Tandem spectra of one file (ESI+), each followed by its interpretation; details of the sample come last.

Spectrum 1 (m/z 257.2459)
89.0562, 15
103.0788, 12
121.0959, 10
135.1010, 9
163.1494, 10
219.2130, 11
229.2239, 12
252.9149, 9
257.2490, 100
The ion is C16H33O2+. A better scan would help confirm this. RT 457 s.

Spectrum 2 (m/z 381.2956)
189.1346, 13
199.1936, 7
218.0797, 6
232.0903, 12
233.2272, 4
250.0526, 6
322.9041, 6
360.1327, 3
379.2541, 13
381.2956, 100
The ion is C21H42NaO4+. This ion alone may not settle the call. RT 464 s.

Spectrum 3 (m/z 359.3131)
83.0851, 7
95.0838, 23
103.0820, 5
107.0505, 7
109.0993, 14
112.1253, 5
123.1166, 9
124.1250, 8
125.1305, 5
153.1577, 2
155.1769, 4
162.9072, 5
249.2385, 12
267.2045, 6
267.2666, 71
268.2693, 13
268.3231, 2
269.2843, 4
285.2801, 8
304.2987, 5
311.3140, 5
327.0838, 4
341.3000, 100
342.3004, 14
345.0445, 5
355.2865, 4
The ion is C21H43O4+. RT 466 s.

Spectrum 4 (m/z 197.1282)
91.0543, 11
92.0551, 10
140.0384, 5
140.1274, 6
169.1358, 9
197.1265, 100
Tentative composition C10H17N2O2+. RT 438 s.

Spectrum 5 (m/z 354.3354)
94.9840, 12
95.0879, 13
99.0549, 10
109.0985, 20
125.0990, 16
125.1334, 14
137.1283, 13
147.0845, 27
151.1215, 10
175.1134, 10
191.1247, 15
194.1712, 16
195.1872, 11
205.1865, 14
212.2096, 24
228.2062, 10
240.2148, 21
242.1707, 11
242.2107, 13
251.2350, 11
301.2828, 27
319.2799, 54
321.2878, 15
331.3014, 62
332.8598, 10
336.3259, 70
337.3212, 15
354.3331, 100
Tentative composition C22H44NO2+. Some main peaks are unassigned, so the spectrum may be mixed. RT 445 s.

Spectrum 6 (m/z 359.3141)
75.0409, 3
81.0500, 4
95.0837, 23 = C7H11+
97.1004, 7 = C7H13+
110.1018, 4
111.1174, 9 = C8H15+
123.1161, 8 = C9H15+
125.1305, 3
135.1133, 6
137.1237, 5
153.1611, 4
154.1693, 3
162.9101, 4
197.0122, 5
199.1847, 4
207.2095, 5
249.2581, 9 = C18H33+
267.2631, 59
268.2661, 18
285.2346, 2
285.2739, 5
286.2718, 5
305.2009, 3
341.3055, 100 = C21H41O3+ loss of H2O
342.3000, 27
343.2991, 2
357.1574, 5
357.2043, 3
A weak lead: MG 18:0, C21H42O4, [M+H]+. A better scan would help confirm this. Estimated probability 0.60. RT 464 s.

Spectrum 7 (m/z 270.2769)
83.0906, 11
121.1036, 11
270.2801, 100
Tentative composition C17H36NO+. A better scan would help confirm this. RT 447 s.

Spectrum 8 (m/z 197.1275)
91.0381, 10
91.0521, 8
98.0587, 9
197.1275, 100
Tentative composition C10H17N2O2+. A better scan would help confirm this. RT 452 s.

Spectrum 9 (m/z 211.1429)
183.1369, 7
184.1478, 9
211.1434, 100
Tentative composition C11H19N2O2+. A better scan would help confirm this. RT 443 s.

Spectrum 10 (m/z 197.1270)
98.0615, 9 = C5H8NO+ loss of C5H9NO
169.0972, 6 = C8H13N2O2+ loss of C2H4
169.1336, 15 = C9H17N2O+ loss of CO
172.9565, 15
179.1162, 13 = C10H15N2O+ loss of H2O
197.1295, 100 = C10H17N2O2+ precursor
Ion C10H17N2O2+, likely [M+H]+ of C10H16N2O2; structure open. Estimated probability 0.78. RT 444 s.
Candidates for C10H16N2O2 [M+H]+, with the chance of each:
  7-propan-2-yl-5,8-diazaspiro[3.5]nonane-6,9-dione, CC(C)C1NC(=O)C2(CCC2)NC1=O 14%
  CC12CNCC(C)(CN(C=O)C1)C2=O 5%
  something else 81%

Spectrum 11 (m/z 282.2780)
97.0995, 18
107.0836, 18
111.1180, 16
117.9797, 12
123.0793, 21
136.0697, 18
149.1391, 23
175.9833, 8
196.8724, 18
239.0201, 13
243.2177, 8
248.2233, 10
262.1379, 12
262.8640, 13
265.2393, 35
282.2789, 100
Tentative composition C18H36NO+. RT 441 s.

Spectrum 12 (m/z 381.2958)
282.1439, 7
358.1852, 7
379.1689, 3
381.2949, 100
The ion is C21H42NaO4+. This ion alone may not settle the call. RT 465 s.

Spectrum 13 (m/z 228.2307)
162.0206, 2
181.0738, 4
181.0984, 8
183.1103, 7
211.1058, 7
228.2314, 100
Tentative composition C14H30NO+. A better scan would help confirm this. RT 441 s.

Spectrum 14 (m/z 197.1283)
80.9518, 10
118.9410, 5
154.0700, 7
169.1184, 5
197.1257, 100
Tentative composition C10H17N2O2+. A better scan would help confirm this. RT 455 s.

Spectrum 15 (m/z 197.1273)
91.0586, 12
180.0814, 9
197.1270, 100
The ion is C10H17N2O2+. A better scan would help confirm this. RT 474 s.

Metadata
Organism or sample type: Staphylococcus warneri
Instrument: maXis
Preparation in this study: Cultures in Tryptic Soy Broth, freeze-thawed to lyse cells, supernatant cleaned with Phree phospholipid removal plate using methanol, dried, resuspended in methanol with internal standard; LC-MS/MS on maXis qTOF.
Material: bacterial culture supernatant extract
Medium: Tryptic Soy Broth
Setting: healthy human skin isolate
Extract: methanol
Dataset: Staphylococcus healthy skin isolates
